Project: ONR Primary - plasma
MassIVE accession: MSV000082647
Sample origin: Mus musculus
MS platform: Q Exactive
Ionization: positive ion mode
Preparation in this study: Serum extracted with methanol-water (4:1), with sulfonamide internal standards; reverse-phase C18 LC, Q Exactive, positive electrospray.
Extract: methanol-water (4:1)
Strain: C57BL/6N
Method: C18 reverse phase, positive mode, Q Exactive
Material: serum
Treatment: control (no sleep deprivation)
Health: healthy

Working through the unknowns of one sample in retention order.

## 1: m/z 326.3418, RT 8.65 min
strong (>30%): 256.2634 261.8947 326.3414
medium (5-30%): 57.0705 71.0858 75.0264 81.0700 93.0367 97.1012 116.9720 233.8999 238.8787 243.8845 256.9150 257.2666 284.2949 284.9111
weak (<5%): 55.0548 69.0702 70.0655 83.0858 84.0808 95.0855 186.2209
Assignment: Ion formula probably C21H44NO+.

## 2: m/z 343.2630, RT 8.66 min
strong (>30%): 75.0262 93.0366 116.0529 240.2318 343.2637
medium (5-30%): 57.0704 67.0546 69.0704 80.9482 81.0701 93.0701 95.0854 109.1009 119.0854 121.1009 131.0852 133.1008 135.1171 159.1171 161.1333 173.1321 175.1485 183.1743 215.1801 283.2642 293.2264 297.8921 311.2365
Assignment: Ion formula probably C23H35O2+. A better scan would help confirm this. Some main peaks are unassigned, so the spectrum may be mixed.

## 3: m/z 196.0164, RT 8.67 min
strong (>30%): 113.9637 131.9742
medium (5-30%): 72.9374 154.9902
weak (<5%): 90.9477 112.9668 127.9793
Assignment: Reads as inorganic or metal-containing ion.
